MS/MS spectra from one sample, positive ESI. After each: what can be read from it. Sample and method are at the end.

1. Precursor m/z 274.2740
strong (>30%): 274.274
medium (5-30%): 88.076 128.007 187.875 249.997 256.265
The ion is C16H36NO2+. Retention time: 6.3 min.

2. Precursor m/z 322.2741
strong (>30%): 262.253 [C18H32N+ (C2H4O2 lost)]
medium (5-30%): 60.045 [C2H6NO+] 67.055 [C5H7+] 81.070 [C6H9+] 91.054 [C7H7+] 93.070 [C7H9+] 94.065 [C6H8N+] 95.086 [C7H11+] 107.085 [C8H11+] 109.101 [C8H13+] 119.086 [C9H11+] 121.101 [C9H13+] 133.101 [C10H13+] 263.255
Tentatively the lipid Cer 20:2;O2 (C20H37NO3, [M+H-H2O]+). Estimated probability 0.54. Retention time: 6.4 min.

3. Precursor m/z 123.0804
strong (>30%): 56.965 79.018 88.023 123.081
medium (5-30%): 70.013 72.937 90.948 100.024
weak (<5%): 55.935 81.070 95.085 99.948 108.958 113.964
Ion C8H11O+, likely [M+H]+ of C8H10O; structure open. Some main peaks are unassigned, so the spectrum may be mixed. Retention time: 6.4 min.

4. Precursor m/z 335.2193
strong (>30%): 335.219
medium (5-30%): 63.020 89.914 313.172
Ion formula probably C18H32NaO4+. Retention time: 6.5 min.

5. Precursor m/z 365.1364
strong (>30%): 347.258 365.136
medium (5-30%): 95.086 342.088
Ion formula probably C20H22NaO5+. This scan alone may not settle the call. Retention time: 6.5 min.

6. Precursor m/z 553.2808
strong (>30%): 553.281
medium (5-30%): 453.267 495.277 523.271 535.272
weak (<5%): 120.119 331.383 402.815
Losses from the precursor: CH2O to 523.271. Formula candidates: C33H37N4O4+ (score 0.32, explains 66%). Retention time: 6.7 min.

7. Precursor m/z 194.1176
strong (>30%): 135.044 [C8H7O2+ (C3H9N lost)] 194.118 [C11H16NO2+ (precursor)]
medium (5-30%): 58.066 [C3H8N+]
weak (<5%): 84.960 107.049 [C7H7O+ (C4H9NO lost)] 110.940 138.170 189.044
[M]+ of C11H16NO2; best candidate, uncertain: (4-carboxyphenyl)methyl-trimethylazanium, C[N+](C)(C)Cc1ccc(C(=O)O)cc1. Estimated probability 0.57. Retention time: 6.7 min.
Possible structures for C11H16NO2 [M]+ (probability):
  (4-carboxyphenyl)methyl-trimethylazanium, C[N+](C)(C)Cc1ccc(C(=O)O)cc1 (57%)
  (3-carboxyphenyl)methyl-trimethylazanium, C[N+](C)(C)Cc1cccc(C(=O)O)c1 (6%)
  something else (37%)

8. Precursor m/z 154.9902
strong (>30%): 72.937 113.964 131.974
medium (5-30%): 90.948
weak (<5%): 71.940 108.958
Likely inorganic or metal-containing ion. Estimated probability 0.80. Retention time: 6.7 min.

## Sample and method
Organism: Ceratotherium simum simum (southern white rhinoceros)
Mass spectrometer: Q Exactive
Extract: methanol-water (1:1)
Health: healthy
Latitude and longitude as deposited: 32.88 N, 117.23 W
Method: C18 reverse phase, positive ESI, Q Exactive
Setting: zoo
Sex: female
Material: feces
Dataset: SD Zoo - Rhino fecal samples 2019
Tags: Rhino, fecal
